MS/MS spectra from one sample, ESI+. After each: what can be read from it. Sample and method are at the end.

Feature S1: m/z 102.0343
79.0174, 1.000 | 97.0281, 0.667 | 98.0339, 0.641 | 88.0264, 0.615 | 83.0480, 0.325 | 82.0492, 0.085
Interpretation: Unknown. Retention time: 1.0 min.

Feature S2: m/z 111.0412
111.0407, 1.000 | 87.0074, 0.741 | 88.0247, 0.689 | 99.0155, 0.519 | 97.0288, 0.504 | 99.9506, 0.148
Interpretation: No annotation. Retention time: 1.2 min.

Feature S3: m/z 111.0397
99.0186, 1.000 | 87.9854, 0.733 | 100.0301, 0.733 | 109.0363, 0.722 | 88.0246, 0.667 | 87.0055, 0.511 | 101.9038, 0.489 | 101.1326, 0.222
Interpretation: No annotation. Retention time: 2.0 min.

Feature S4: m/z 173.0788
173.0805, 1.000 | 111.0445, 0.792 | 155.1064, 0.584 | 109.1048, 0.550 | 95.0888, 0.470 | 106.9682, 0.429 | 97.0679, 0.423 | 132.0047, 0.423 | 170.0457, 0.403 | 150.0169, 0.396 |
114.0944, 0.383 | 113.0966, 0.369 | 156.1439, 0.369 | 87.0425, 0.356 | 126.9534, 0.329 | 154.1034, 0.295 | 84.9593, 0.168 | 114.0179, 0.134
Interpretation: Fragments with one fitting formula: 114.0179 C4H4NO3+. Retention time: 2.2 min.

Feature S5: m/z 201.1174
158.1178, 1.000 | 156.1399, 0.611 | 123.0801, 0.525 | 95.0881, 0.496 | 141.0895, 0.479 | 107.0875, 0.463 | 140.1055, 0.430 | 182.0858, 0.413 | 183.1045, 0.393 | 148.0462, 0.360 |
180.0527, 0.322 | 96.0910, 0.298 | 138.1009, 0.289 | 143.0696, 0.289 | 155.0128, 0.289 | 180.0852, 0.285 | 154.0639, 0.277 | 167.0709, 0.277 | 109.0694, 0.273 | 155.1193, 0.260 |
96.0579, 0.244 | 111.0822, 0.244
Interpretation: No confident match or formula. Retention time: 2.6 min.

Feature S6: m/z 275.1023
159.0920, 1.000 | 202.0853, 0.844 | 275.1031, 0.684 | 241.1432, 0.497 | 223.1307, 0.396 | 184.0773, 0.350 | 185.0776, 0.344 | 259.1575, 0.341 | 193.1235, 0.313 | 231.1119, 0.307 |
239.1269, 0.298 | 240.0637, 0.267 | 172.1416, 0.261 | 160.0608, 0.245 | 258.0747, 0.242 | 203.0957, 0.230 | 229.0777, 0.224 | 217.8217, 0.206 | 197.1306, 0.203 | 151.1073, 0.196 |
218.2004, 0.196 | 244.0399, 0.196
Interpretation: Precursor loses NH3 to 258.0747, H2O + NH3 to 240.0637, CO2 to 231.1119. Fragments with one fitting formula: 151.1073 C5H15N2O3+. Retention time: 2.8 min.

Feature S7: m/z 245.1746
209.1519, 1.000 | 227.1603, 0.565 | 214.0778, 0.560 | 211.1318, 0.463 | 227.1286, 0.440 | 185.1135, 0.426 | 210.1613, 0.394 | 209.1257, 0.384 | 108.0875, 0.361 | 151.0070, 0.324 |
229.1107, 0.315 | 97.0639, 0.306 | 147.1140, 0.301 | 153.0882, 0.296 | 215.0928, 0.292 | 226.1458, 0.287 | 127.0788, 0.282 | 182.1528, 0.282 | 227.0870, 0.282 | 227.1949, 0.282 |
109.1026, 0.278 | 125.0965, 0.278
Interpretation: Fragments with one fitting formula: 125.0965 C8H13O+. Retention time: 3.1 min.

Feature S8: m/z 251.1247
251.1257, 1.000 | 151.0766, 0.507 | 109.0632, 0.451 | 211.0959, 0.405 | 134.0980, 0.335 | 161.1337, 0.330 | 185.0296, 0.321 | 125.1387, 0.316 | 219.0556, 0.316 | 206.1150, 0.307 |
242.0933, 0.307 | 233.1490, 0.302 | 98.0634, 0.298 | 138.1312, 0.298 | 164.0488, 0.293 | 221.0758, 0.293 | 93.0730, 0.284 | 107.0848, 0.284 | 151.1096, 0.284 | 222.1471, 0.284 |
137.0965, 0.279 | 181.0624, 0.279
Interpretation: Ion formula probably C12H20NaO4+. A better scan would help confirm this. Much of the strong signal is not assigned to this ion. Retention time: 3.2 min.

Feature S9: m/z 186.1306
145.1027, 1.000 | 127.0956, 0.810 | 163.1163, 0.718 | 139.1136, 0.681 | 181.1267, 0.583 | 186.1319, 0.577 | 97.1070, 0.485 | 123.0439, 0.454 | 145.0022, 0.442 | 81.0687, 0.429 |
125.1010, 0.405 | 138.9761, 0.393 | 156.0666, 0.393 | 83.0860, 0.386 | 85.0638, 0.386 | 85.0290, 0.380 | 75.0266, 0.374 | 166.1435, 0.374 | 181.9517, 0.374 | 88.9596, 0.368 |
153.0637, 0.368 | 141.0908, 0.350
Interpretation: Fragments with one fitting formula: 83.0860 C6H11+. Retention time: 3.7 min.

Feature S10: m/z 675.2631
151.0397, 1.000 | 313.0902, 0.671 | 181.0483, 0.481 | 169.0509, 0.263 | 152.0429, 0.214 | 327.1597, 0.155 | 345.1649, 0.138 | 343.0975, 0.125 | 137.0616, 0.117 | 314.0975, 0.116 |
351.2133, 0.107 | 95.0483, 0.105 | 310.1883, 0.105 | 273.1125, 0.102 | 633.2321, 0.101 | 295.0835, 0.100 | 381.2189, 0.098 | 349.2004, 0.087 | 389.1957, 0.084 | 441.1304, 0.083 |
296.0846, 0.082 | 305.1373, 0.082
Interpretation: Ion formula probably C34H43O14+. (p = 0.57). Retention time: 3.7 min.
Peaks: 389.1957 = C22H29O6+; 381.2189 = C28H29O+; 349.2004 = C20H29O5+; 345.1649 = C27H21+; 343.0975 = C22H15O4+; 327.1597 = C20H23O4+; 313.0902 = C14H17O8+; 305.1373 = C17H21O5+; 273.1125 = C16H17O4+; 151.0397 = C8H7O3+; 95.0483 = C6H7O+
Structure candidates for C34H42O14 [M+H]+, most likely first: COc1cc(CC(CO)C(CO)Cc2ccc(OC3OC(COC(=O)c4ccc(O)c(OC)c4)C(O)C(O)C3O)c(OC)c2)ccc1O 20%; something else 80%

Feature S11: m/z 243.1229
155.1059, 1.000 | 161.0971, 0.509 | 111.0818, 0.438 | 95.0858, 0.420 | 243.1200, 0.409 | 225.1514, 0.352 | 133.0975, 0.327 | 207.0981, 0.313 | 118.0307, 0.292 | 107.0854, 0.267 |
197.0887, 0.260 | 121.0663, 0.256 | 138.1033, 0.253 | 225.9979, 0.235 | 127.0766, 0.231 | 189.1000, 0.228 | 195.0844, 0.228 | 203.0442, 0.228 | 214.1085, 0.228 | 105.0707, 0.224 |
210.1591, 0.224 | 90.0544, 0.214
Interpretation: The ion is C12H19O5+. Retention time: 3.7 min.

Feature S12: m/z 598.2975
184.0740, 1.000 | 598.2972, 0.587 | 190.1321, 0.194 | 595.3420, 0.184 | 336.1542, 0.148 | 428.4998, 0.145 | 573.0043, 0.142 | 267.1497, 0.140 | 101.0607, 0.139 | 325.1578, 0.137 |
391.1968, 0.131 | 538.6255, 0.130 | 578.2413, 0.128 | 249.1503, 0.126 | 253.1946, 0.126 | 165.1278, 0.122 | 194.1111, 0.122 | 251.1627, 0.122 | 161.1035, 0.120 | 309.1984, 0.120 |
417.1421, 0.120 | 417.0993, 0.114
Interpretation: Fragments with one fitting formula: 165.1278 C11H17O+, 101.0607 C5H9O2+. Retention time: 3.9 min.

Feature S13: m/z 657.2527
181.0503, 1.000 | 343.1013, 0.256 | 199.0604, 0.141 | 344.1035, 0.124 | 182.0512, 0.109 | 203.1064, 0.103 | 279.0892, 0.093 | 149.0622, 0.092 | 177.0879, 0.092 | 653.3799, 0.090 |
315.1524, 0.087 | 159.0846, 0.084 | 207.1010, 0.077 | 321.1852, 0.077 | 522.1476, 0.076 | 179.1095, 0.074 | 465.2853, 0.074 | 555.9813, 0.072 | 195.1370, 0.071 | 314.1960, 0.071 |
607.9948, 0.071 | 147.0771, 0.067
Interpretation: Ion formula probably C34H41O13+. A better scan would help confirm this. (p = 0.64). Retention time: 3.9 min.
Peaks: 343.1013 = C15H19O9+; 321.1852 = C22H25O2+; 207.1010 = C12H15O3+; 203.1064 = C13H15O2+; 199.0604 = C9H11O5+; 195.1370 = C12H19O2+; 181.0503 = C9H9O4+

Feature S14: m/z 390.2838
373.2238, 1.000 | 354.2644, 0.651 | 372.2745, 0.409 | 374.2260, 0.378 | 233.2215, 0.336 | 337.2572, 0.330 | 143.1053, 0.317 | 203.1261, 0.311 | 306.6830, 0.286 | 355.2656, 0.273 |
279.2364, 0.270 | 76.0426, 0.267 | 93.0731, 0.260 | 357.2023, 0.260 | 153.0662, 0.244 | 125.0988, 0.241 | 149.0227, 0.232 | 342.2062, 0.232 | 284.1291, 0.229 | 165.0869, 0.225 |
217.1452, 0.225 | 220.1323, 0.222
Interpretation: Precursor loses H2O to 372.2745. Retention time: 4.1 min.

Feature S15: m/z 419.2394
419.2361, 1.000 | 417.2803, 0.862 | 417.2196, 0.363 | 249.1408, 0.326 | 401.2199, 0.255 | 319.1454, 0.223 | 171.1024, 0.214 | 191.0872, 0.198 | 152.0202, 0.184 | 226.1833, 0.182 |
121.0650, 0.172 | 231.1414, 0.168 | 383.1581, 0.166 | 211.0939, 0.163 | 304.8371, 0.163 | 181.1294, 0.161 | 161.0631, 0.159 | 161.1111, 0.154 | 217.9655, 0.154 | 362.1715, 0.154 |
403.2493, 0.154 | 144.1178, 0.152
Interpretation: Fragments with one fitting formula: 171.1024 C9H15O3+. Retention time: 4.4 min.

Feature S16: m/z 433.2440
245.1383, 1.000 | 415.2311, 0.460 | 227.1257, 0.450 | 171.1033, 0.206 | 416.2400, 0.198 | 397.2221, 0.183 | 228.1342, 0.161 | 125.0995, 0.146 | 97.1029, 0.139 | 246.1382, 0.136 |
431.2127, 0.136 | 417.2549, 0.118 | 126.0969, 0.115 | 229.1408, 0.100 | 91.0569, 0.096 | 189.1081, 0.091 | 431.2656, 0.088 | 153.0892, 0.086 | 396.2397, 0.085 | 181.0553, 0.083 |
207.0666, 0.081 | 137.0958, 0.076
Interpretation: Ion formula probably C21H37O9+. Retention time: 4.5 min.
Peaks: 416.2400 = C21H36O8+•; 415.2311 = C21H35O8+; 397.2221 = C21H33O7+; 245.1383 = C12H21O5+; 207.0666 = C11H11O4+; 137.0958 = C9H13O+

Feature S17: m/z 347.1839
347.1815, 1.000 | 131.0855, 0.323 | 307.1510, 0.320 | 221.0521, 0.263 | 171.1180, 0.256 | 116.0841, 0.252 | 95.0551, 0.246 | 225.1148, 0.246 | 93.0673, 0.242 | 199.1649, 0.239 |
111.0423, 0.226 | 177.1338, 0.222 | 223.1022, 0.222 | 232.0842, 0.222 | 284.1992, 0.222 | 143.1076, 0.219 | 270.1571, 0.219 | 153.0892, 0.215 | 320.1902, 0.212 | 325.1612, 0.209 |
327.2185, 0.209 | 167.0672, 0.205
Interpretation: Ion formula probably C18H28NaO5+. Another ion of the same compound would help confirm this. Retention time: 4.5 min.

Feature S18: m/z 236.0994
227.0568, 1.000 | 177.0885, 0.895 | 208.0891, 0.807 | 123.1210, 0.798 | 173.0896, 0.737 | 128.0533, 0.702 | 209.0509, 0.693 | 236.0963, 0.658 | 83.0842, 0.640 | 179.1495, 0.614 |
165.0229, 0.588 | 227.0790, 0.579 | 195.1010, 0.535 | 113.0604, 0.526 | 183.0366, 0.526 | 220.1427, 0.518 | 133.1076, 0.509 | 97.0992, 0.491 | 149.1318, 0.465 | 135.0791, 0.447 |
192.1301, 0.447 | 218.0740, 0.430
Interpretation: Fragments with one fitting formula: 113.0604 C6H9O2+. Retention time: 4.5 min.

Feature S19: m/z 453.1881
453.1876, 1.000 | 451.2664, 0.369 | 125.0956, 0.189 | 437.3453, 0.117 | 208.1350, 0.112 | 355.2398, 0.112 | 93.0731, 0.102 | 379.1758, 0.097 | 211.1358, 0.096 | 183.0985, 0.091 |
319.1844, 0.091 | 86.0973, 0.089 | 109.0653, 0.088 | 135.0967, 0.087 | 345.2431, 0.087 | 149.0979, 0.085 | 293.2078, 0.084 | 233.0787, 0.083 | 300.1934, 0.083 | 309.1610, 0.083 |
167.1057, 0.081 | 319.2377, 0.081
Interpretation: Fragments with one fitting formula: 109.0653 C7H9O+, 86.0973 C5H12N+. Commonly read as 86.0973 (leucine or isoleucine immonium), though other structures fit. Retention time: 5.2 min.

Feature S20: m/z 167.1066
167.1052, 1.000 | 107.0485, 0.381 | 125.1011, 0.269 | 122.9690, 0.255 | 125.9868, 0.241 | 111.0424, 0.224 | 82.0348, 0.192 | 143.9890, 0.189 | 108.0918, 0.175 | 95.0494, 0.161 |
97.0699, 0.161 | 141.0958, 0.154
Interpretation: Ion C10H15O2+, likely [M+H]+ of C10H14O2; structure open. Retention time: 5.2 min.

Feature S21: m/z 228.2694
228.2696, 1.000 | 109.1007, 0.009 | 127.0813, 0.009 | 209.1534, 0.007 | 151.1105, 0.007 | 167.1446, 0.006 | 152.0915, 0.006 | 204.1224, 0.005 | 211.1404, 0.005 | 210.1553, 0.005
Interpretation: Ion formula probably C15H34N+. Retention time: 5.2 min.

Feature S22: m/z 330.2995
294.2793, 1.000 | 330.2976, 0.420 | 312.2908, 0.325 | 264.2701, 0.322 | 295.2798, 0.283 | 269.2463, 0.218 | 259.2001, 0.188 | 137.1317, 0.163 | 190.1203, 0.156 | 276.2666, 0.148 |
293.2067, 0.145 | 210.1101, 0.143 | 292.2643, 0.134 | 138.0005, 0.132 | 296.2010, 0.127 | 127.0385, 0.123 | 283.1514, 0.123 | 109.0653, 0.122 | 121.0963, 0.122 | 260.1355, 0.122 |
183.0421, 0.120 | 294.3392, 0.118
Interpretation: Ion formula probably C19H40NO3+. Retention time: 5.3 min.

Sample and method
Organism: Homo sapiens
Acquired on: maXis
Preparation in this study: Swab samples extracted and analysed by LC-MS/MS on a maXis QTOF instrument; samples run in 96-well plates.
Material: skin of right hand
Project: Amazon skin and environmental samples
